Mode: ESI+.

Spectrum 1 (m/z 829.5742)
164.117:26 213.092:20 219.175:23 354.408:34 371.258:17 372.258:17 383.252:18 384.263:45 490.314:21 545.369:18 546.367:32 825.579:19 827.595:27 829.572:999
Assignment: No formula scored well. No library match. Observed at 9.2 min.

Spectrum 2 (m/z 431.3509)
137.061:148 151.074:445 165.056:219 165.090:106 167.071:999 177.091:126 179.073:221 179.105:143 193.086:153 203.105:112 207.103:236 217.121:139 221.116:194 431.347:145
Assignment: Ion C28H47O3+, likely [M+H]+ of C28H46O3; structure open. Observed at 9.2 min.
Candidates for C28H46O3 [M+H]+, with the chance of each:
  CC1=C(C)C2=C(CCC(C)(CCCC(C)CCCC(C)CCCC(C)C)O2)C(=O)C1=O, p=0.11
  CC(=CCC1=C(O)C(C)=C(C)C(=O)C1=O)CCCC(C)CCCC(C)CCCC(C)C, p=0.06
  Cc1c(O)cc2c(c1C)OC(C)(CCCC(C)CCCC(C)CCCC(C)C)CC2=O, p=0.05
  Cc1c(O)cc2c(c1C=O)OC(C)(CCCC(C)CCCC(C)CCCC(C)C)CC2, p=0.03
  other, p=0.75
Fragment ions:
  207.103: C12H15O3+
  193.086: C11H13O3+
  177.091: C11H13O2+
  167.071: C9H11O3+
  165.056: C9H9O3+

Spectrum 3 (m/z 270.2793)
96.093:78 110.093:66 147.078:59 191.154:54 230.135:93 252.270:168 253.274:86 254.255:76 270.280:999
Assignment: Best ion formula, uncertain: C17H36NO+. Observed at 8.3 min.

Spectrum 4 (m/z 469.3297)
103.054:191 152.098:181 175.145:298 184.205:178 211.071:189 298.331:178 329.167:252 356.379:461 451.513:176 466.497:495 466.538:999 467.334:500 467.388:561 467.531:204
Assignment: Best ion formula, uncertain: C30H45O4+. This scan alone may not settle the call. Some main peaks are unassigned, so the spectrum may be mixed. Observed at 9.1 min.

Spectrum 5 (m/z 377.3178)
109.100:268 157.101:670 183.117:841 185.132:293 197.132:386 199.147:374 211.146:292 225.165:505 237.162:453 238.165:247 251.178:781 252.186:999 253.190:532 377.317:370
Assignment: By mass alone: 157.101 C12H13+. No formula scored well. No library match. Observed at 8.9 min.

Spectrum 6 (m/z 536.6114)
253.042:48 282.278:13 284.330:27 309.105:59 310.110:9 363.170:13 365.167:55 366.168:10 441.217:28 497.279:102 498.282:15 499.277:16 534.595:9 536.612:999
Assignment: Best ion formula, uncertain: C37H78N+. This scan alone may not settle the call. Observed at 8.8 min.

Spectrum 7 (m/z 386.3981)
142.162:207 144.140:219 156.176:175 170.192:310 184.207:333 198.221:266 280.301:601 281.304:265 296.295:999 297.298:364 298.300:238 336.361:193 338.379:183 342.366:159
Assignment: Best ion formula, uncertain: C24H52NO2+. Some main peaks are unassigned, so the spectrum may be mixed. Observed at 9.0 min.

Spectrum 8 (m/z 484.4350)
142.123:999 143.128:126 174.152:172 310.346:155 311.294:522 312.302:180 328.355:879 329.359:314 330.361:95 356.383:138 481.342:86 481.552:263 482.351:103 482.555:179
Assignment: Best ion formula, uncertain: C29H58NO4+. This scan alone may not settle the call. Observed at 9.2 min.

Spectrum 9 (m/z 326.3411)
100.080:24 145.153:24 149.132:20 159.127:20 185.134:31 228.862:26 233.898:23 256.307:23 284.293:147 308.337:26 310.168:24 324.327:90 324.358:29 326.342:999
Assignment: Best ion formula, uncertain: C21H44NO+. Observed at 8.5 min.

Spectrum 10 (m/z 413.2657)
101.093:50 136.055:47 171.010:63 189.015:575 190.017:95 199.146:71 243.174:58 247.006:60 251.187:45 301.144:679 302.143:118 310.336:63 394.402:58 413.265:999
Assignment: Tentatively Dioctyl Phthalate, CCCCCCCCOC(=O)c1ccccc1C(=O)OCCCCCCCC or a related isomer (C24H38O4, [M+Na]+). Observed at 8.4 min.

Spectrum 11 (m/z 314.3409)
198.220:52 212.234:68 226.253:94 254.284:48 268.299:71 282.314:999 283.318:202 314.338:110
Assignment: Best ion formula, uncertain: C20H44NO+. This scan alone may not settle the call. Observed at 9.8 min.

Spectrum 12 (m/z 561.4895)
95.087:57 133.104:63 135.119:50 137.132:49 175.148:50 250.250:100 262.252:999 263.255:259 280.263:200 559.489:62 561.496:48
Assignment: Best ion formula, uncertain: C36H65O4+. The call may need more than this one scan. Some main peaks are unassigned, so the spectrum may be mixed. Observed at 9.1 min.

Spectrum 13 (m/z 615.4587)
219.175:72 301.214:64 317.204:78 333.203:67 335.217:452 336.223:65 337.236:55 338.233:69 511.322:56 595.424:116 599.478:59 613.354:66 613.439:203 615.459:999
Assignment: Best ion formula, uncertain: C36H64NaO6+. Observed at 8.2 min.

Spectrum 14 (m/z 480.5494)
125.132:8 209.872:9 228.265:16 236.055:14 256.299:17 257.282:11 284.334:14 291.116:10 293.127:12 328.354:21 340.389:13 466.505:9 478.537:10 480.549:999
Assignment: Best ion formula, uncertain: C33H70N+. Observed at 8.5 min.

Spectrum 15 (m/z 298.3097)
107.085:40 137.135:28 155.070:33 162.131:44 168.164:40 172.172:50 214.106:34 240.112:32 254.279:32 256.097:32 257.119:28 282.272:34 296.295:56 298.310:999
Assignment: Best ion formula, uncertain: C19H40NO+. Observed at 8.3 min.

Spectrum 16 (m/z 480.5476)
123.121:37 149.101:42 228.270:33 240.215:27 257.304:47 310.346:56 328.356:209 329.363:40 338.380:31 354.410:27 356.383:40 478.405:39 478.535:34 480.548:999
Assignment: Best ion formula, uncertain: C33H70N+. This scan alone may not settle the call. Observed at 9.6 min.

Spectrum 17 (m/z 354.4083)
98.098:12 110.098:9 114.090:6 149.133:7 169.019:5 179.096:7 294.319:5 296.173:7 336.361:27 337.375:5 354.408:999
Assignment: By mass alone: 149.133 C11H17+, 110.098 C7H12N+. No formula scored well. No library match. Observed at 9.6 min.

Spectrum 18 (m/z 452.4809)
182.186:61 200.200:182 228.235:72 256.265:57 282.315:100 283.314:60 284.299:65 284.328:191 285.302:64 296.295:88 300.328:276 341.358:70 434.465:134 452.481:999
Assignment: Best ion formula, uncertain: C30H62NO+. This scan alone may not settle the call. Observed at 10.6 min.

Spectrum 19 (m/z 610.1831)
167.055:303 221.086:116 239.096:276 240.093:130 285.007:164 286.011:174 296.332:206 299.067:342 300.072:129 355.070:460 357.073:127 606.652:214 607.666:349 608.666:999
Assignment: Likely siloxane background ion. This scan alone may not settle the call. Observed at 10.1 min.

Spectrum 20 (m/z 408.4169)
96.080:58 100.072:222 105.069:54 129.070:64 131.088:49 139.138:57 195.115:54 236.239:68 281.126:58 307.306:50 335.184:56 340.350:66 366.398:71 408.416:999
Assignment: By mass alone: 129.070 C10H9+, 96.080 C6H10N+. No formula scored well. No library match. Observed at 9.9 min.

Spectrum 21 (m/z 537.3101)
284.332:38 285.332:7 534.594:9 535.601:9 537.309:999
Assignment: Best ion formula, uncertain: C31H47NaO4P+. Another ion of the same compound would help confirm this. Observed at 8.2 min.

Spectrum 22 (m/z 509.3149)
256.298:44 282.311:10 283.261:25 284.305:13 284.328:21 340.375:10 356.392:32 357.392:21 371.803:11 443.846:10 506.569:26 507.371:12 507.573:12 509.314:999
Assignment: The ion is C30H47NaO3P+. Another ion of the same compound would help confirm this. Observed at 8.6 min.

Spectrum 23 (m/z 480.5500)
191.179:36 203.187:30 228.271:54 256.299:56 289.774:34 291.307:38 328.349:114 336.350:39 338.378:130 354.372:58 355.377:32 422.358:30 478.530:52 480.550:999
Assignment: Best ion formula, uncertain: C33H70N+. Observed at 10.2 min.

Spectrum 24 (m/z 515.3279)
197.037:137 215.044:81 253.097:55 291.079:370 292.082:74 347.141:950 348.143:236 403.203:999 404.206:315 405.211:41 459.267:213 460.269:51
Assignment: Ion C31H48O4P+, likely [M+H]+ of C31H47O4P; structure open. Observed at 8.2 min.
Candidates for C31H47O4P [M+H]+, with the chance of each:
  CC(=O)CP(=O)(Oc1ccc(C(C)(C)C)cc1C(C)(C)C)Oc1ccc(C(C)(C)C)cc1C(C)(C)C (in silico), p=0.06
  CC(C)(C)c1cc2c(c(C(C)(C)C)c1)OP(=O)(O)Oc1c(cc(C(C)(C)C)cc1C(C)(C)C)CCC2, p=0.06
  other, p=0.88
Fragment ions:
  459.267: C27H40O4P+ (loss of C4H8)
  403.203: C23H32O4P+ (loss of C8H16)
  347.141: C19H24O4P+ (loss of C12H24)
  291.079: C15H16O4P+
  197.037: C9H10O3P+

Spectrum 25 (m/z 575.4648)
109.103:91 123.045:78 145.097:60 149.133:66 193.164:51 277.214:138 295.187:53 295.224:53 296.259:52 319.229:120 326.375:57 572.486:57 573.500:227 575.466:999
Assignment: Best ion formula, uncertain: C36H63O5+. This scan alone may not settle the call. Observed at 9.1 min.

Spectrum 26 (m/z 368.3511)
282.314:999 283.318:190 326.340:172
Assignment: The ion is C23H46NO2+. This scan alone may not settle the call. Observed at 9.1 min.

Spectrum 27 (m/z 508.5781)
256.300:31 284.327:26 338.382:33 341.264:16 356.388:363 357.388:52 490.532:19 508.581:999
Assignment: The ion is C35H74N+. This scan alone may not settle the call. Observed at 9.8 min.

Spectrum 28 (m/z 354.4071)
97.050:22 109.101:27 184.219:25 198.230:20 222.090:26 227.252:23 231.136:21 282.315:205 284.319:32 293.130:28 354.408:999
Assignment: By mass alone: 109.101 C8H13+, 97.050 C3H5N4+. Ranked ion formulas (unconfirmed): C24H52N+ (41% of fragment height). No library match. Observed at 10.3 min.

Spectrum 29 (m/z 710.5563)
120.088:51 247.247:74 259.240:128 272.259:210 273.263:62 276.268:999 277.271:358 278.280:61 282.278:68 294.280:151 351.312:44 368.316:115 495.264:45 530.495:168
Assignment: The ion is C41H76NO8+. Class: Sphingolipids. This scan alone may not settle the call. Observed at 8.8 min.
Fragment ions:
  530.495: C35H64NO2+ (loss of C6H12O6)
  368.316: C22H42NO3+
  294.280: C19H36NO+
  276.268: C19H34N+
  272.259: C16H34NO2+

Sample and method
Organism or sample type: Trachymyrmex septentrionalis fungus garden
Instrument: maXis
Material: fungus garden
Method: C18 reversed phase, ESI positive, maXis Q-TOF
Extract: dichloromethane:methanol 2:1
Data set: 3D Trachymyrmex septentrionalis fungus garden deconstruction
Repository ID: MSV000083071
